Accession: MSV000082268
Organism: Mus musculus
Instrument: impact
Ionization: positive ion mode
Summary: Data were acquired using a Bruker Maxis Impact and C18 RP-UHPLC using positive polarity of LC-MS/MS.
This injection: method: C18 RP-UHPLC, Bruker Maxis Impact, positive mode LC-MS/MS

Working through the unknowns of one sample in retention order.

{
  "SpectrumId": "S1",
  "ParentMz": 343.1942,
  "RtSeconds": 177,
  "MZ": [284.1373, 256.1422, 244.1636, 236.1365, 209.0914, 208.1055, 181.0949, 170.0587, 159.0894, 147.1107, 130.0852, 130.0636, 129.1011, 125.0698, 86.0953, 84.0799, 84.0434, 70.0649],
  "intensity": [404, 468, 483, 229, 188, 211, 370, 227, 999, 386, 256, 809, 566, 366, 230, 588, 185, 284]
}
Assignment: By mass alone: 130.0636 C9H8N+, 86.0953 C5H12N+, 84.0799 C5H10N+, 84.0434 C4H6NO+, 70.0649 C4H8N+. Possible markers: 130.0636 (indole methylene), 86.0953 (leucine or isoleucine immonium), 84.0799 (lysine or pipecolate immonium). Formula: undetermined. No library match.

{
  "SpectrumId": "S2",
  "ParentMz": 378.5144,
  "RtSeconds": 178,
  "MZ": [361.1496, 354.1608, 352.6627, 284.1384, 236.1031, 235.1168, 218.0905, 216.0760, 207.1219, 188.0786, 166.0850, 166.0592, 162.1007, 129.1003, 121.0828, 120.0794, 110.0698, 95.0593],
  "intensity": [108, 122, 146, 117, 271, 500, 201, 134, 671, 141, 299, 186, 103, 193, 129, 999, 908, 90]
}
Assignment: By mass alone: 95.0593 C5H7N2+. Formula: undetermined. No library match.

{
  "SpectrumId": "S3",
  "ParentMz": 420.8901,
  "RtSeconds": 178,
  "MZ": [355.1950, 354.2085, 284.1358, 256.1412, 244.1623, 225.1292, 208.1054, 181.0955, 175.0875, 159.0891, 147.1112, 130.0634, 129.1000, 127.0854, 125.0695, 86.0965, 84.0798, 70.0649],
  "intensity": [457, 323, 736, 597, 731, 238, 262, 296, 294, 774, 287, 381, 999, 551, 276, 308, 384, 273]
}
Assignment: By mass alone: 147.1112 C6H15N2O2+, 86.0965 C5H12N+, 84.0798 C5H10N+, 70.0649 C4H8N+. Possible markers: 86.0965 (leucine or isoleucine immonium), 84.0798 (lysine or pipecolate immonium), 70.0649 (proline immonium). Formula: undetermined. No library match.

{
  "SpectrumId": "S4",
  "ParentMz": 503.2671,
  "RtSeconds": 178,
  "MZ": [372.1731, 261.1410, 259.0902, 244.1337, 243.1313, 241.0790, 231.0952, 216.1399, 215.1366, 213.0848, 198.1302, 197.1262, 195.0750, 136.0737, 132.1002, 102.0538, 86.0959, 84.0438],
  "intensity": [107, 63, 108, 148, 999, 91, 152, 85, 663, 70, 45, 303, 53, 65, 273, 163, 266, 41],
  "annotation": ["C16H26N3O7+ loss of C6H13NO2", "", "C10H15N2O6+", "", "C11H19N2O4+", "", "C9H15N2O5+", "", "C10H19N2O3+", "C9H13N2O4+", "", "C10H17N2O2+", "C9H11N2O3+", "", "", "C4H8NO2+", "C5H12N+", "C4H6NO+"]
}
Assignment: [M+H]+ of C22H38N4O9; a weak lead is CC(C)CC(N)C(=O)NC(CCC(=O)O)C(=O)NC(CCC(=O)O)C(=O)NC(CC(C)C)C(=O)O or something close to it. Class: Polypeptides.
Candidates for C22H38N4O9 [M+H]+, with the chance of each: CC(C)CC(N)C(=O)NC(CCC(=O)O)C(=O)NC(CCC(=O)O)C(=O)NC(CC(C)C)C(=O)O 34% | not listed 66%

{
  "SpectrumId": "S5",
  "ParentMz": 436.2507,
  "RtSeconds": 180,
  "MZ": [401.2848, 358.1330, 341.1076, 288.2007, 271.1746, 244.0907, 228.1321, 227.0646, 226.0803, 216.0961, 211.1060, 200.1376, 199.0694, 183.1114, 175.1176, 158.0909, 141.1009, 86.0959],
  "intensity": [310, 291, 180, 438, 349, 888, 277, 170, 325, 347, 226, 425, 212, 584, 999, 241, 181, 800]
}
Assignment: By mass alone: 158.0909 C6H12N3O2+, 86.0959 C5H12N+. Possible markers: 86.0959 (leucine or isoleucine immonium). Formula: undetermined. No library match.

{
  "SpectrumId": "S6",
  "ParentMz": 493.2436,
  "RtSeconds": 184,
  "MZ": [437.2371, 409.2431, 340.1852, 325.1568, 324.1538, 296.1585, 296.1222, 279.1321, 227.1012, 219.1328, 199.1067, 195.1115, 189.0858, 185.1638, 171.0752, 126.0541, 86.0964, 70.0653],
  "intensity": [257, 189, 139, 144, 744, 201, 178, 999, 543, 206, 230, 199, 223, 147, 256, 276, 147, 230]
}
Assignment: By mass alone: 171.0752 C7H11N2O3+, 86.0964 C5H12N+, 70.0653 C4H8N+. Possible markers: 70.0653 (proline immonium). Formula: undetermined. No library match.

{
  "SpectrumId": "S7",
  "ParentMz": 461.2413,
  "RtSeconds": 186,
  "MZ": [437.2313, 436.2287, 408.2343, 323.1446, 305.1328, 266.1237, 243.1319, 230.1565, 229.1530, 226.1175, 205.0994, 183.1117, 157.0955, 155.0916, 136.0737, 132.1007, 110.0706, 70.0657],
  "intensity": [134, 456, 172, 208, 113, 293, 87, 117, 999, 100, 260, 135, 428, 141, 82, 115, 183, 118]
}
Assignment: By mass alone: 155.0916 C6H11N4O+, 70.0657 C4H8N+. Formula: undetermined. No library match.

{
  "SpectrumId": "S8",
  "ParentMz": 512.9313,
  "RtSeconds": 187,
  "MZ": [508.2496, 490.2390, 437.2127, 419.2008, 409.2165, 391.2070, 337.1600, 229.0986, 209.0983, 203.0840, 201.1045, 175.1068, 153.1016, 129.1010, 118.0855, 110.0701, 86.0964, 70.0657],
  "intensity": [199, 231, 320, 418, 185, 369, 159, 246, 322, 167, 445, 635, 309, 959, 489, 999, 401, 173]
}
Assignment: By mass alone: 118.0855 C5H12NO2+, 110.0701 C5H8N3+, 86.0964 C5H12N+, 70.0657 C4H8N+. Possible markers: 110.0701 (histidine immonium), 86.0964 (leucine or isoleucine immonium), 70.0657 (proline immonium). Formula: undetermined. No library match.

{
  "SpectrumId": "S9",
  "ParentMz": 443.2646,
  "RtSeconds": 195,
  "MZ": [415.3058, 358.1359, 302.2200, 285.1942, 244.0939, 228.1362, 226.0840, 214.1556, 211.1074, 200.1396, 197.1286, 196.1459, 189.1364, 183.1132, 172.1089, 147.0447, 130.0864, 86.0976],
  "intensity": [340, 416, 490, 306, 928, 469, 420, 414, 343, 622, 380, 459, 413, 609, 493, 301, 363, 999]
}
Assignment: By mass alone: 130.0864 C6H12NO2+. Formula: undetermined. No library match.

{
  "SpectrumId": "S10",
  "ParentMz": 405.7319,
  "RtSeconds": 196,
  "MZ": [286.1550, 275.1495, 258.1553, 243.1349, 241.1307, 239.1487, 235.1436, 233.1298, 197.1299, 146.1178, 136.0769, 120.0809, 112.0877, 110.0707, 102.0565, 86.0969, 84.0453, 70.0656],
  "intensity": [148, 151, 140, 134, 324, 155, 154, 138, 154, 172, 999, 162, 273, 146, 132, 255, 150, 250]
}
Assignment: By mass alone: 146.1178 C7H16NO2+, 86.0969 C5H12N+, 70.0656 C4H8N+. Possible markers: 86.0969 (leucine or isoleucine immonium), 70.0656 (proline immonium). Formula: undetermined. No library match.

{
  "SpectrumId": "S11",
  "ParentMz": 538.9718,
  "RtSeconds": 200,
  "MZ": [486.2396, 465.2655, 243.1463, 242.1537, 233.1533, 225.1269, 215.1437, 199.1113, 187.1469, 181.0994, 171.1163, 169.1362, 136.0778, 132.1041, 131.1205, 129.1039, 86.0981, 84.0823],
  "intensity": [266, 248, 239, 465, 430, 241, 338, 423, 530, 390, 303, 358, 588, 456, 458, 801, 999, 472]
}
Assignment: By mass alone: 171.1163 C13H15+. Formula: undetermined. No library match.

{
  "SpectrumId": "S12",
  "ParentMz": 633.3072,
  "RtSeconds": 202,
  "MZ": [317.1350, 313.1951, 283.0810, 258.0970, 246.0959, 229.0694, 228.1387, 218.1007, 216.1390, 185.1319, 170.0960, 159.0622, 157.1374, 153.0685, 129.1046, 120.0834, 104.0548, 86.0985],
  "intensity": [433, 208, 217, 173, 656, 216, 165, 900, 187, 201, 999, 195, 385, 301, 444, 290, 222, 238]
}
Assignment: By mass alone: 170.0960 C12H12N+. Formula: undetermined. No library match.

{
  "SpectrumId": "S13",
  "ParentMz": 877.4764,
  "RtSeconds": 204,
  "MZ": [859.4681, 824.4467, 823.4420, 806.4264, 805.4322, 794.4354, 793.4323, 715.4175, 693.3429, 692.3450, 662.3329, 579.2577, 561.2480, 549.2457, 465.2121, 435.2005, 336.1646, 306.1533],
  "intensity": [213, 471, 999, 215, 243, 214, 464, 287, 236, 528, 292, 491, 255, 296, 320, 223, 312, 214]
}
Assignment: Precursor loses H2O to 859.4681, 3 H2O to 823.4420. Formula: undetermined. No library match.

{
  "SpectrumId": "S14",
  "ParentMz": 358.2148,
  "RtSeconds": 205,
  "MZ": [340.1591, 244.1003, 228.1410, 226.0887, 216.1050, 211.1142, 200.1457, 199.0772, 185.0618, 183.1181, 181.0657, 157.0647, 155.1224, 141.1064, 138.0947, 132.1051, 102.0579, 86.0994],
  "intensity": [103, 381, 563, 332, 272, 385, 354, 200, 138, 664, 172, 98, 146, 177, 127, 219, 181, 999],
  "annotation": ["", "C11H18NO3S+ loss of C6H14N2", "C12H22NOS+ loss of C5H10N2O2", "C11H16NO2S+ loss of C6H16N2O", "C10H18NO2S+ loss of C7H14N2O", "C12H19OS+ loss of C5H13N3O2", "C11H22NS+ loss of C6H10N2O3", "C10H15O2S+ loss of C7H17N3O", "C9H13O2S+ loss of C8H19N3O", "C11H19S+ loss of C6H13N3O3", "C8H11N3S+•", "C11H9O+", "", "", "", "", "", ""]
}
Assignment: Best ion formula, uncertain: C17H32N3O3S+. This ion alone may not settle the call.

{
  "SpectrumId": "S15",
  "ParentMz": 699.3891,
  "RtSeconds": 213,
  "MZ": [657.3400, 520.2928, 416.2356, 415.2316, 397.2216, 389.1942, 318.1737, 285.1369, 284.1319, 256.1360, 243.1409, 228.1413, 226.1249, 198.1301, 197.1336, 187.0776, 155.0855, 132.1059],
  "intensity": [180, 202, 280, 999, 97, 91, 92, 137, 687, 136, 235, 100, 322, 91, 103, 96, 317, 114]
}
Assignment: Precursor loses C3H6 to 657.3400. By mass alone: 155.0855 C12H11+. Formula: undetermined. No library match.

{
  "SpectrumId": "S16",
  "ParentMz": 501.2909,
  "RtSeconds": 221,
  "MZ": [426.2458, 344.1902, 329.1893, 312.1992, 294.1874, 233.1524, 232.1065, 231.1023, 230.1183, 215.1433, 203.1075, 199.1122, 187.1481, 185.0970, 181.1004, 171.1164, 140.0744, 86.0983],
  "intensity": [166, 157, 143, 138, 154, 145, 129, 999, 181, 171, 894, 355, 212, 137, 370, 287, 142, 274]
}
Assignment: By mass alone: 171.1164 C13H15+. Formula: undetermined. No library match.

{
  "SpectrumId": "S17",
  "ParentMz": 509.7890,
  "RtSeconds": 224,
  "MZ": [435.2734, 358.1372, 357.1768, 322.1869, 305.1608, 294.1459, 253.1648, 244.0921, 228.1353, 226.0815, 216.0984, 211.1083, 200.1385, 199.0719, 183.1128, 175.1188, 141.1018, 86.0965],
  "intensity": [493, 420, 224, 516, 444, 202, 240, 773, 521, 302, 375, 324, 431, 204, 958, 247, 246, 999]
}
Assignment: By mass alone: 141.1018 C7H13N2O+, 86.0965 C5H12N+. Possible markers: 86.0965 (leucine or isoleucine immonium). Formula: undetermined. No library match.

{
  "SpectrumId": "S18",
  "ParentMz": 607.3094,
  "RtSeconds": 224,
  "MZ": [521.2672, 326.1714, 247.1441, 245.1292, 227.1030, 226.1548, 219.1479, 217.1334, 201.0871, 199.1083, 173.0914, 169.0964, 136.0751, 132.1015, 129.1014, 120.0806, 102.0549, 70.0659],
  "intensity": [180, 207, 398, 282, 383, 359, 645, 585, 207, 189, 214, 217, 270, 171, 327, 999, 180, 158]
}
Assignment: By mass alone: 132.1015 C6H14NO2+, 102.0549 C4H8NO2+. Formula: undetermined. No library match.

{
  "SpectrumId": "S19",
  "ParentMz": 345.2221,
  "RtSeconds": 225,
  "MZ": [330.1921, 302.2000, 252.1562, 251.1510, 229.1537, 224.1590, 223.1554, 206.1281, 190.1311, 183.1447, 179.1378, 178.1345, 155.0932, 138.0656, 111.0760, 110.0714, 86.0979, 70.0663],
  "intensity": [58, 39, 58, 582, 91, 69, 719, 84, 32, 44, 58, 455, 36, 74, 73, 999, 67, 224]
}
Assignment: Likely magnesium adduct ion: MgC13H34N2O5Na+.

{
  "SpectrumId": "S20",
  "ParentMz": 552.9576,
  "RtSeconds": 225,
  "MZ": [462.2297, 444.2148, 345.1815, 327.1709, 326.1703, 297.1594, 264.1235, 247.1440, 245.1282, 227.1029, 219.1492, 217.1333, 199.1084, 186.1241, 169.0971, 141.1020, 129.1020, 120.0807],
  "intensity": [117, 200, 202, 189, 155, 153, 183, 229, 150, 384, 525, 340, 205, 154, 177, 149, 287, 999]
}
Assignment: By mass alone: 141.1020 C7H13N2O+. Formula: undetermined. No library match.

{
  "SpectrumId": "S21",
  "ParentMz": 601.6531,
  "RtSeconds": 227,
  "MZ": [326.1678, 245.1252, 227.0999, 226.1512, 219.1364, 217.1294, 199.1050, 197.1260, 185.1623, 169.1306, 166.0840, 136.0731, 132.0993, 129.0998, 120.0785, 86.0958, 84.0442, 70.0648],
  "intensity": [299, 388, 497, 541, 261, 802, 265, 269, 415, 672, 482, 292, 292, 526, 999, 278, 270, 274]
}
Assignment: By mass alone: 86.0958 C5H12N+, 84.0442 C4H6NO+, 70.0648 C4H8N+. Possible markers: 86.0958 (leucine or isoleucine immonium), 84.0442 (glutamate or glutamine fragment), 70.0648 (proline immonium). Formula: undetermined. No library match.

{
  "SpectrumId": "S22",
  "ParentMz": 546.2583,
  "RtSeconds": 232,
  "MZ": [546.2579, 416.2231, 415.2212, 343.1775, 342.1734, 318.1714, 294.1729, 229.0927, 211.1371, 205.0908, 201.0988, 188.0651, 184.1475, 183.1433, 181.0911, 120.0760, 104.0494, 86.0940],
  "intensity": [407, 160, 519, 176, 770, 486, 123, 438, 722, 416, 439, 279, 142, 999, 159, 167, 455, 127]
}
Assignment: By mass alone: 104.0494 C7H6N+. Formula: undetermined. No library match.

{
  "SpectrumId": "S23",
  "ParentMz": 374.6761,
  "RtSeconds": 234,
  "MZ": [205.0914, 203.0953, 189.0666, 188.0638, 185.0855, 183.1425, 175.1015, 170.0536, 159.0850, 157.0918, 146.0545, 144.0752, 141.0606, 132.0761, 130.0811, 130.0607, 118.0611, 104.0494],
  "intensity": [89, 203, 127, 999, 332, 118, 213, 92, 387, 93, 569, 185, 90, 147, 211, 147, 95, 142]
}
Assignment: By mass alone: 144.0752 C5H10N3O2+, 104.0494 C7H6N+. Formula: undetermined. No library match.

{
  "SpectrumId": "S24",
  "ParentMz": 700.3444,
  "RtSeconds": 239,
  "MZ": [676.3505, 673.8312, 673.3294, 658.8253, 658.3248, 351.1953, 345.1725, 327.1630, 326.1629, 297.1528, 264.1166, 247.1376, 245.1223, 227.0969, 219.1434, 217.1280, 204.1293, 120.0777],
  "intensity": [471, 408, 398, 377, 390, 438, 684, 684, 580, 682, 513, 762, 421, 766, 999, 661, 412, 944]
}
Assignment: Precursor loses HCN to 673.3294. Formula: undetermined. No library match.

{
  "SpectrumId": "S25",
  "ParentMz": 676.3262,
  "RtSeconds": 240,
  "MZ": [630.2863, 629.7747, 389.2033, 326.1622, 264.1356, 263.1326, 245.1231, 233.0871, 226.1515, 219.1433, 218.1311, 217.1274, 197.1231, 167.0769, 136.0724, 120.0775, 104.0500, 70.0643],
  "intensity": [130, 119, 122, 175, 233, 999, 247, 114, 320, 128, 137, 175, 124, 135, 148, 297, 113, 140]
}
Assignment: Precursor loses C2H6O to 630.2863. By mass alone: 70.0643 C4H8N+. Formula: undetermined. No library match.
